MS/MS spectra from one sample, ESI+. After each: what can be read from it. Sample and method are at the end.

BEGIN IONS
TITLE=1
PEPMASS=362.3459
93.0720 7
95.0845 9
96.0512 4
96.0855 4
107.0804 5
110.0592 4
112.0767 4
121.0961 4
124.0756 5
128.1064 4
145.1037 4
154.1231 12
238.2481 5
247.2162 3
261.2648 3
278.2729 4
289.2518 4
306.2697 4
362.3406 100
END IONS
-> Ion formula probably C24H44NO+. A better scan would help confirm this. Eluted at 13.4 min.

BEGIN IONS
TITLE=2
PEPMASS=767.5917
87.0796 3
121.0951 3
123.1122 3
160.1170 3
161.1324 5 C12H17+
175.1476 4 C13H19+
176.1653 2
184.0705 7
193.1219 3
195.1411 3
215.1770 3
221.1571 5
225.1716 3
235.1665 2
261.1823 6 C17H25O2+
263.1949 2
269.2228 3
275.2032 3
311.2689 2
313.2700 3
321.2609 6
339.2614 10
355.2617 4 C24H35O2+
357.2799 100 C24H37O2+
358.2812 38
359.2939 4
405.3007 3
407.3203 3
END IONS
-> Tentatively CC(CCC(=O)OC1CCC2(C)C(CCC3C2CC(O)C2(C)C(C(C)CCC(=O)O)CCC32)C1)C1CCC2C3CCC4CC(O)CCC4(C)C3CC(O)C12C or a related isomer (C48H78O7, [M+H]+). Class: Steroids and steroid derivatives. Confidence 0.52. Eluted at 12.7 min.
Possible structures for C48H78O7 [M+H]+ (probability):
  0.12 CC(CCC(=O)OC1CCC2(C)C(C1)CC(O)C1C2CCC2(C)C(C(C)CCC(=O)O)CCC12)C1CCC2C3C(O)CC4CC(O)CCC4(C)C3CCC12C
  0.08 CC(CCC(=O)OC1CCC2(C)C(CCC3C2CC(O)C2(C)C(C(C)CCC(=O)O)CCC32)C1)C1CCC2C3CCC4CC(O)CCC4(C)C3CC(O)C12C
  0.03 CC(CCC(=O)O)C1CCC2C3C(O)CC4CC(OC(=O)CCC(C)C5CCC6C7CCC8CC(O)CCC8(C)C7CC(O)C56C)CCC4(C)C3CCC12C
  0.03 CC(CCC(=O)OC1CCC2(C)C(C1)CC(O)C1C2CCC2(C)C(C(C)CCC(=O)O)CCC12)C1CCC2C3CC(O)C4CC(O)CCC4(C)C3CCC12C
  0.03 CC(CCC(=O)OC1CC2CC(O)CCC2(C)C2CCC3(C)C(C(C)CCC(=O)O)CCC3C12)C1CCC2C3C(O)CC4CC(O)CCC4(C)C3CCC12C
  0.71 not listed

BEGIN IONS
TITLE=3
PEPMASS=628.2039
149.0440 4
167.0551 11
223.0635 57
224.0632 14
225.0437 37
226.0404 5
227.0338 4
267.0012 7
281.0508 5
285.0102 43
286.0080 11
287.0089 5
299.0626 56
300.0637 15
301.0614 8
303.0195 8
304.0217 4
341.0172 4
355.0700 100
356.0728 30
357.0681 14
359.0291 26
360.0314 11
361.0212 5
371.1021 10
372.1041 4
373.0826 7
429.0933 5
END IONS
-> Likely siloxane background ion. Confidence 0.95. Eluted at 13.2 min.

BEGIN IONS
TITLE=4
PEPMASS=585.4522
95.0852 20 C7H11+
107.0847 28 C8H11+
109.1003 100 C8H13+
119.0819 33
121.1019 25 C9H13+
125.0951 19 C8H13O+
133.0999 41 C10H13+
135.1153 21 C10H15+
143.0837 40 C11H11+
145.1012 75 C11H13+
147.1147 29
157.0992 36 C12H13+
159.1163 50 C12H15+
171.1157 26 C13H15+
173.1324 30 C13H17+
183.1167 24 C14H15+
185.1323 27 C14H17+
187.1452 27
197.1325 39 C15H17+
201.1618 22 C15H21+
209.1320 30 C16H17+
215.1830 26
221.1550 29 C14H21O2+
223.1481 27 C17H19+
335.2608 22 C21H35O3+
558.0131 32
567.4457 21 C37H59O4+ loss of H2O
585.4535 51 precursor
END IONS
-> Ion formula probably C37H61O5+. Eluted at 12.3 min.

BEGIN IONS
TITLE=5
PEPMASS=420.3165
95.0842 3
108.0434 14 C6H6NO+
109.1008 2
110.0588 9 C6H8NO+
136.0384 100 C7H6NO2+
137.0417 8
138.0525 4
154.0492 12 C7H8NO3+
164.0330 3
206.0814 2
220.0947 3
234.1115 2
262.1445 2
267.2678 3
376.3202 5 C24H42NO2+ loss of CO2
402.2997 16 C25H40NO3+ loss of H2O
403.3023 3
420.3105 60 precursor
END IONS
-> Likely 2-hydroxy-5-(octadecanoylamino)benzoic acid, CCCCCCCCCCCCCCCCCC(=O)Nc1ccc(O)c(C(=O)O)c1 or a close isomer (C25H41NO4, [M+H]+). Class: Benzene and substituted derivatives. Confidence 0.76. Eluted at 12.6 min.
Possible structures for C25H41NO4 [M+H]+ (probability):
  0.76 2-hydroxy-5-(octadecanoylamino)benzoic acid, CCCCCCCCCCCCCCCCCC(=O)Nc1ccc(O)c(C(=O)O)c1
  0.24 not listed

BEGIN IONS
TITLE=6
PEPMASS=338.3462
86.0594 15 C4H8NO+
93.0689 53 C7H9+
95.0839 60 C7H11+
97.0644 50 C6H9O+
97.1004 82 C7H13+
100.0752 61 C5H10NO+
107.0847 67 C8H11+
109.1002 61 C8H13+
111.0798 64 C7H11O+
111.1144 29
114.0913 63 C6H12NO+
121.1006 86 C9H13+
123.1159 19 C9H15+
125.0955 38 C8H13O+
128.1058 28 C7H14NO+
135.1158 100 C10H15+
137.1324 14 C10H17+
139.1105 37 C9H15O+ loss of C13H29N
142.1229 26 C8H16NO+ loss of C14H28
149.1317 58 C11H17+ loss of C11H27NO
153.1266 23 C10H17O+ loss of C12H27N
163.1470 31 C12H19+ loss of C10H25NO
177.1617 24 C13H21+ loss of C9H23NO
184.1700 17 C11H22NO+ loss of C11H22
191.1804 21
296.3321 37 C20H42N+ loss of C2H2O
303.3045 42 C22H39+ loss of H2O + NH3
321.3156 35 C22H41O+ loss of NH3
END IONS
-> Ion C22H44NO+, likely [M+H]+ of C22H43NO; structure open. Class: Fatty Acyls. Confidence 0.98. Eluted at 13.7 min.

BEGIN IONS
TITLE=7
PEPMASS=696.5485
87.0320 4
119.0839 3
121.0956 4
133.0998 4
137.1324 5 C10H17+
183.0424 5 C12H7O2+
233.2213 6
236.2455 4
245.2265 9 C18H29+
250.2500 5 C17H32N+
251.2556 5
262.1964 3
262.2518 100 C18H32N+
263.2559 14
264.2549 6
272.2546 5
280.2519 6
416.2145 4
516.4835 10
518.5034 5
519.5038 4
522.5288 10 C34H68NO2+ loss of C6H6O6
523.5319 4
524.5083 9 C33H66NO3+ loss of C7H8O5
534.4796 5
534.5288 5 C35H68NO2+ loss of C5H6O6
552.5349 8 C35H70NO3+ loss of C5H4O5
622.0225 6
END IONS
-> Ion formula probably C40H74NO8+. Confidence 0.76. Eluted at 14.1 min.

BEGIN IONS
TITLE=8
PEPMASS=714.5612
233.2263 4
245.2247 4 C18H29+
250.2532 11 C17H32N+
251.2569 2
262.2528 100 C18H32N+
263.2556 19
272.2587 5 C16H34NO2+
280.2632 12 C18H34NO+
281.2666 2
504.4775 3
516.4766 14 C34H62NO2+ loss of C6H14O7
517.4802 5
518.4915 4 C34H64NO2+ loss of C6H12O7
534.4877 8 C34H64NO3+ loss of C6H12O6
535.4892 4
696.5412 3
END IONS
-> Ion C40H76NO9+, likely [M+H]+ of C40H75NO9; structure open. Class: Sphingolipids. Confidence 0.99. Eluted at 14.1 min.

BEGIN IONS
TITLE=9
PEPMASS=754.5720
121.0721 39
175.1201 54
184.0734 100
261.2154 43
291.2001 41
301.2277 36
301.2535 41 C21H33O+
311.2579 54 C19H35O3+
312.2637 34
335.2574 67 C21H35O3+
454.2940 86 C21H45NO7P+
455.2888 40 C25H44O5P+
625.4370 36
751.4974 36
END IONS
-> Ion formula probably C43H81NO7P+. Eluted at 13.9 min.

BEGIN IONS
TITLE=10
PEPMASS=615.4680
207.1347 1
284.2049 1
295.1795 1
299.2026 1
301.2031 1
317.2063 4 C18H30NaO3+
318.2085 1
319.2229 1
329.2457 1
333.2094 1
335.2188 23
336.2237 4
337.2269 2
338.2372 1
339.2512 1
361.1723 1
543.3812 1
558.0207 1
595.4322 1
597.4475 1 C36H62NaO5+ loss of H2O
598.4496 1
599.4675 1
613.4402 3
615.4591 100 precursor
END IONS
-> Ion formula probably C36H64NaO6+. Confidence 0.56. Eluted at 13.1 min.

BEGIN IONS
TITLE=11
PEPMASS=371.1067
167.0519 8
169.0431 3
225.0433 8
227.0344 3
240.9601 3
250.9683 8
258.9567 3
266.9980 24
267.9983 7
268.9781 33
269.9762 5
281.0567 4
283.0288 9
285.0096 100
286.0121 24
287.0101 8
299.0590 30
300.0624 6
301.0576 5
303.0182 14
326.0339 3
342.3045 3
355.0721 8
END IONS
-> Likely siloxane background ion. Confidence 0.95. Eluted at 13.2 min.

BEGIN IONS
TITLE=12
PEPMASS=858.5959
133.1030 4
150.1258 3
262.2545 20 C18H32N+
263.2615 5
280.2602 16 C18H34NO+
281.2621 4
337.2744 6 C21H37O3+
338.2736 3
339.2890 100 C21H39O3+
340.2454 4
340.2928 29
341.2973 5
356.1911 4
360.2306 22
361.2233 4
362.2464 5
404.3163 9 C25H42NO3+
422.3233 41
423.3344 9
424.3340 3
434.2659 8
440.3429 3
520.3007 9 C25H47NO8P+
680.4924 11
681.4995 3
698.5148 26
699.5151 15
858.5979 5
END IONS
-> Tentatively CCCCCCCCC=CCCCCCCCC(=O)OCC(COP(=O)(O)OCCNC(=O)CCCC(=O)O)OC(=O)CCCCCCCC=CCCCCCCCC or a related isomer (C46H84NO11P, [M+H]+). Confidence 0.61. Eluted at 13.5 min.
Possible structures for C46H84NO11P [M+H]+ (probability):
  0.61 CCCCCCCCC=CCCCCCCCC(=O)OCC(COP(=O)(O)OCCNC(=O)CCCC(=O)O)OC(=O)CCCCCCCC=CCCCCCCCC
  0.39 not listed

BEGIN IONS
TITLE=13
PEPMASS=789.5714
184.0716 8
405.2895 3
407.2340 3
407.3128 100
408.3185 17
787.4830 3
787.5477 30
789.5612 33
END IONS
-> Ion formula probably C48H78NaO7+. This ion alone may not settle the call. Confidence 0.67. Eluted at 12.4 min.

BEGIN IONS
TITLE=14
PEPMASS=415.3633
123.0782 6
151.0745 100 C9H11O2+
152.0787 10
161.1315 7 C12H17+
163.1125 2
177.0916 13 C11H13O2+
191.1064 32 C12H15O2+
192.1118 3
205.1218 9 C13H17O2+
255.2090 5 C19H27+ loss of C9H20O2
273.2191 7 C19H29O+ loss of C9H18O
END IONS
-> Ion formula probably C28H47O2+. Class: Prenol lipids. Confidence 0.87. Eluted at 12.3 min.
Possible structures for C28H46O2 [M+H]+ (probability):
  0.24 CC(C)=CCCC(C)CCCC(C)CCCC1(C)CCc2cc(O)c(C)c(C)c2O1
  0.13 CC(C)=CCCC(C)CCCC(C)CCCC1(C)CCc2c(C)c(O)cc(C)c2O1
  0.63 not listed

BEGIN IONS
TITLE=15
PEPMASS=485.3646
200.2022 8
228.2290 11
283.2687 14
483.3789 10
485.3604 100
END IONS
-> Ion formula probably C31H49O4+. A better scan would help confirm this. Eluted at 14.2 min.

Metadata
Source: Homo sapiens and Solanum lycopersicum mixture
Mass spectrometer: maXis
Serum percent: 0
Material: mixture of human serum (NIST SRM 1950), human fecal extracts and tomato seedling extract
Extract: 70/30 methanol/water, SPE Oasis HLB
Project: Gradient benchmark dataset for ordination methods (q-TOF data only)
